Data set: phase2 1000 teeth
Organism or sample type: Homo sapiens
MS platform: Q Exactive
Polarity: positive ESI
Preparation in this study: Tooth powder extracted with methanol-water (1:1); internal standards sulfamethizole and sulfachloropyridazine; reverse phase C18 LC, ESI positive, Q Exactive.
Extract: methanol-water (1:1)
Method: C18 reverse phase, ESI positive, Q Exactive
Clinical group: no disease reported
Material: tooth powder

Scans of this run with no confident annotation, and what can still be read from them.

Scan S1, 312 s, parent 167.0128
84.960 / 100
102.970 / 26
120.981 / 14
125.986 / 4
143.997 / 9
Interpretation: Likely inorganic or metal-containing ion.

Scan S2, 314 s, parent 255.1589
81.070 / 15 C6H9+ (C8H14O4 lost)
83.086 / 100 C6H11+ (C8H12O4 lost)
87.044 / 58 C4H7O2+ (C10H16O2 lost)
95.086 / 18 C7H11+ (C7H12O4 lost)
97.101 / 9 C7H13+ (C7H10O4 lost)
107.086 / 9 C8H11+ (C6H12O4 lost)
109.101 / 25 C8H13+ (C6H10O4 lost)
111.117 / 3
121.101 / 4
123.117 / 12 C9H15+ (C5H8O4 lost)
135.117 / 8 C10H15+ (C4H8O4 lost)
137.133 / 4 C10H17+ (C4H6O4 lost)
149.133 / 13 C11H17+ (C3H6O4 lost)
163.148 / 7 C12H19+ (C2H4O4 lost)
169.122 / 4
191.085 / 3
219.211 / 12
Interpretation: Likely formula C14H22O4 ([M+H]+, ion C14H23O4+).
Candidates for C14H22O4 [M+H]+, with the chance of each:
  6-(2-methylprop-2-enoyloxy)hexyl 2-methylprop-2-enoate, C=C(C)C(=O)OCCCCCCOC(=O)C(=C)C: 0.47
  6-but-2-enoyloxyhexyl but-2-enoate, CC=CC(=O)OCCCCCCOC(=O)C=CC: 0.13
  C=C(C)C(=O)OCCC(C)CCOC(=O)C(=C)C: 0.04
  something else: 0.36

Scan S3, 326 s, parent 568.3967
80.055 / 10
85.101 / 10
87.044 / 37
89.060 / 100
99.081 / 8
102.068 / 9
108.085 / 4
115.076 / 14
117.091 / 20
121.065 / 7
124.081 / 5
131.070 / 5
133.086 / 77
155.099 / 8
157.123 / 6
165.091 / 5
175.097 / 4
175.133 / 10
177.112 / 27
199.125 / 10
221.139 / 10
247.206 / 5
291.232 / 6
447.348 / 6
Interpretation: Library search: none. Tentative formulas, best first: C28H59NO8P+, score 0.67; C30H54N3O7+, score 0.14. Top candidate: [M+H]+ of C28H58NO8P. If C28H59NO8P+: fragment formulas: 291.232 C19H31O2+, 247.206 C17H27O+, 175.133 C9H19O3+, 175.097 C8H15O4+, 165.091 C10H13O2+, 157.123 C9H17O2+, 131.070 C6H11O3+, 121.065 C8H9O+, 117.091 C6H13O2+, 115.076 C6H11O2+, 99.081 C6H11O+, 87.044 C4H7O2+, 85.101 C6H13+.

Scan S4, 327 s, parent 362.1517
81.070 / 5 C6H9+
94.880 / 4
95.086 / 5 C7H11+
107.864 / 4
114.998 / 4
115.103 / 4
121.931 / 4
127.075 / 27 C7H11O2+
137.059 / 9 C8H9O2+
155.070 / 100 C8H11O3+
162.091 / 5 C10H12NO+
171.138 / 7 C10H19O2+ (C10H6ClNO lost)
193.915 / 4
196.053 / 30 C10H11ClNO+ (C10H14O2 lost)
229.144 / 9
257.142 / 19 C16H19NO2+•
275.153 / 17
285.203 / 5
344.142 / 96 C20H23ClNO2+ (H2O lost)
362.151 / 47 C20H25ClNO3+ precursor
Interpretation: Likely formula C20H24ClNO3 ([M+H]+, ion C20H25ClNO3+). This scan alone may not settle the call.

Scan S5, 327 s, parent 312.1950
119.085 / 1
136.076 / 1 C8H10NO+ (C12H16O lost)
137.096 / 3 C9H13O+ (C11H13NO lost)
147.080 / 2 C10H11O+ (C10H15NO lost)
149.096 / 1
162.092 / 2 C10H12NO+ (C10H14O lost)
164.107 / 32 C10H14NO+ (C10H12O lost)
227.094 / 1
240.102 / 2 C15H14NO2+ (C5H12 lost)
254.117 / 6 C16H16NO2+ (C4H10 lost)
268.133 / 5 C17H18NO2+ (C3H8 lost)
269.141 / 13 C17H19NO2+•
270.149 / 5 C17H20NO2+ (C3H6 lost)
271.156 / 2
282.149 / 4 C18H20NO2+ (C2H6 lost)
284.164 / 5 C18H22NO2+ (C2H4 lost)
294.185 / 1
296.164 / 1 C19H22NO2+ (CH4 lost)
297.172 / 6 C19H23NO2+•
312.195 / 100 C20H26NO2+ precursor
Interpretation: Tentatively CC1=CC(=O)C(C(C)C)=CC1=Nc1cc(C(C)C)c(O)cc1C or a related isomer (C20H25NO2, [M+H]+).
Candidates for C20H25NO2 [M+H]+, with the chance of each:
  CC1=CC(=O)C(C(C)C)=CC1=Nc1cc(C(C)C)c(O)cc1C: 0.41
  something else: 0.59

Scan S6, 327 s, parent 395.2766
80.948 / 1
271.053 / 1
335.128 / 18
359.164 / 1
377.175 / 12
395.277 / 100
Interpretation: The ion is C21H40NaO5+. This ion alone may not settle the call.

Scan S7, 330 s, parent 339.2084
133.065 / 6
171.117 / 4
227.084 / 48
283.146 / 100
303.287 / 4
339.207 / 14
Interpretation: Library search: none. Tentative formulas, best first: C19H32O3P+, score 0.25; C20H32ClO2+, score 0.13. Mass differences fit C4H8 to 283.146.

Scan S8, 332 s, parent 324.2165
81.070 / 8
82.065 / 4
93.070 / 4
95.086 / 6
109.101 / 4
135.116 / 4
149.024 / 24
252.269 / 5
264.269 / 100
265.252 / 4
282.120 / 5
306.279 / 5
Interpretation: Ion formula probably C18H30NO4+.

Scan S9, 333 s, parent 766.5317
85.101 / 14 C6H13+
87.044 / 29 C4H7O2+
89.060 / 100 C4H9O2+
121.065 / 23 C8H9O+
131.070 / 10 C6H11O3+
133.086 / 60 C6H13O3+
135.080 / 3
147.081 / 10 C10H11O+
149.096 / 12 C10H13O+
163.112 / 4
165.091 / 4 C10H13O2+
175.098 / 4
177.112 / 20 C8H17O4+
193.124 / 3
247.206 / 20 C17H27O+
273.220 / 4
291.231 / 31 C19H31O2+
335.257 / 4 C21H35O3+
447.348 / 5
Interpretation: Tentatively CCCCCCCCCc1ccc(OCCOCCOCCOCCOCCOCCOCCOCCOCCOCCOCCOCCO)cc1 or a related isomer (C39H72O13, [M+NH4]+).
Candidates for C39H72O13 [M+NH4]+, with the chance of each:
  CCCCCCCCCc1ccc(OCCOCCOCCOCCOCCOCCOCCOCCOCCOCCOCCOCCO)cc1: 0.33
  CCCCCCC(C)(C)c1ccc(OCCOCCOCCOCCOCCOCCOCCOCCOCCOCCOCCOCCO)cc1: 0.04
  something else: 0.63

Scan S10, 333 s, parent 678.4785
85.101 / 20 C6H13+
87.044 / 20 C4H7O2+
89.060 / 100 C4H9O2+
121.065 / 17 C8H9O+
131.070 / 8 C6H11O3+
133.086 / 64 C6H13O3+
135.080 / 3
147.081 / 11 C10H11O+
149.096 / 7 C10H13O+
163.112 / 4
165.091 / 11 C10H13O2+
175.097 / 3
177.112 / 16 C8H17O4+
191.107 / 4
209.117 / 4 C12H17O3+
247.206 / 24 C17H27O+
273.221 / 4
291.232 / 32 C19H31O2+
335.259 / 5 C21H35O3+
661.452 / 6 C35H65O11+ (NH3 lost)
678.479 / 4 C35H68NO11+ precursor
Interpretation: Tentatively CCCCCCCCCc1ccc(OCCOCCOCCOCCOCCOCCOCCOCCOCCOCCO)cc1 or a related isomer (C35H64O11, [M+NH4]+). Likely class: Phenol ethers.
Candidates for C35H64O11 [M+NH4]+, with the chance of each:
  CCCCCCCCCc1ccc(OCCOCCOCCOCCOCCOCCOCCOCCOCCOCCO)cc1: 0.18
  CCCCCCC(C)(C)c1ccc(OCCOCCOCCOCCOCCOCCOCCOCCOCCOCCO)cc1: 0.14
  CC(C)CC(C)CC(C)c1ccc(OCCOCCOCCOCCOCCOCCOCCOCCOCCOCCO)cc1: 0.06
  something else: 0.62

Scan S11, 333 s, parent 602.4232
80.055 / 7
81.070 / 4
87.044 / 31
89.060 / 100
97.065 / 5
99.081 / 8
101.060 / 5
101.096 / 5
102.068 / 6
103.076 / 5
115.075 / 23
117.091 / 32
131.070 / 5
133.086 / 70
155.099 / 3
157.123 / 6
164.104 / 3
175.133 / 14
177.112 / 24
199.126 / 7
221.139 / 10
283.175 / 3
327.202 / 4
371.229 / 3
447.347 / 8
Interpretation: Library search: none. No confident formula. Small ions: 157.123 C9H17O2+, 133.086 C6H13O3+, 117.091 C6H13O2+, 115.075 C6H11O2+, 101.060 C5H9O2+, 99.081 C6H11O+, 97.065 C6H9O+, 89.060 C4H9O2+, 87.044 C4H7O2+. Possible markers: 133.086 (polyethylene glycol unit), 89.060 (polyethylene glycol unit).

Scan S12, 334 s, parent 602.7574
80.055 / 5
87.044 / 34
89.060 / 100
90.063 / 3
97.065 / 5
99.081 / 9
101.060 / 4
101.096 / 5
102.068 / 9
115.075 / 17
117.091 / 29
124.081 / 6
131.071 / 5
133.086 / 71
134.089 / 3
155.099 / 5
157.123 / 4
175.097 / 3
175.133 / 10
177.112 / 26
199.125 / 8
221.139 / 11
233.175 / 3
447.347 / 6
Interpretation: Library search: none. No confident formula. Small ions: 133.086 C6H13O3+, 117.091 C6H13O2+, 115.075 C6H11O2+, 101.096 C6H13O+, 99.081 C6H11O+, 89.060 C4H9O2+, 87.044 C4H7O2+. Possible markers: 133.086 (polyethylene glycol unit), 89.060 (polyethylene glycol unit).

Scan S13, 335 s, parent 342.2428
101.081 / 5
163.112 / 100 C11H15O+ (C11H17NO lost)
301.141 / 12
302.851 / 6
307.263 / 22
324.168 / 42
324.262 / 5
Interpretation: Ion formula probably C22H32NO2+. This scan alone may not settle the call.

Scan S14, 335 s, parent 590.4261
85.101 / 21 C6H13+
87.044 / 17 C4H7O2+
89.060 / 100
93.070 / 3
119.086 / 4 C9H11+
121.065 / 25 C8H9O+
131.070 / 4 C6H11O3+
133.086 / 73
135.080 / 6 C9H11O+
147.081 / 12 C10H11O+
149.096 / 6 C10H13O+
163.112 / 5 C11H15O+
165.091 / 19 C10H13O2+
177.112 / 18
191.107 / 4
209.117 / 9 C12H17O3+
221.138 / 3
235.133 / 4
247.206 / 27 C17H27O+
273.221 / 4
291.232 / 44 C19H31O2+
335.258 / 7
447.259 / 9 C22H39O9+ (C9H21N lost)
573.400 / 17 C31H57O9+ (NH3 lost)
590.427 / 4 C31H60NO9+ precursor
Interpretation: Tentatively CCCCCCCCCc1ccc(OCCOCCOCCOCCOCCOCCOCCOCCO)cc1 or a related isomer (C31H56O9, [M+NH4]+).
Candidates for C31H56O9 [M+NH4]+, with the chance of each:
  CCCCCCCCCc1ccc(OCCOCCOCCOCCOCCOCCOCCOCCO)cc1: 0.30
  CCCCCCC(C)(C)c1ccc(OCCOCCOCCOCCOCCOCCOCCOCCO)cc1: 0.20
  something else: 0.50

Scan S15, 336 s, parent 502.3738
85.101 / 21 C6H13+
87.044 / 8 C4H7O2+
89.060 / 100
93.070 / 6 C7H9+
121.065 / 56 C8H9O+
133.086 / 70
135.081 / 4
147.081 / 11 C10H11O+
149.096 / 4 C10H13O+
163.112 / 5 C11H15O+
165.091 / 44 C10H13O2+
177.112 / 21
209.117 / 16 C12H17O3+
247.206 / 26 C17H27O+
271.154 / 6 C14H23O5+
291.232 / 39
315.180 / 5 C16H27O6+ (C11H25NO lost)
335.258 / 5
359.207 / 54 C18H31O7+ (C9H21N lost)
447.346 / 3
485.348 / 28 C27H49O7+ (NH3 lost)
Interpretation: Tentatively CCCCCCCCCc1ccc(OCCOCCOCCOCCOCCOCCO)cc1 or a related isomer (C27H48O7, [M+NH4]+).
Candidates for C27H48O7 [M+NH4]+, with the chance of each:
  CCCCCCC(C)(C)c1ccc(OCCOCCOCCOCCOCCOCCO)cc1: 0.21
  CCCCCCCCCc1ccc(OCCOCCOCCOCCOCCOCCO)cc1: 0.14
  something else: 0.65
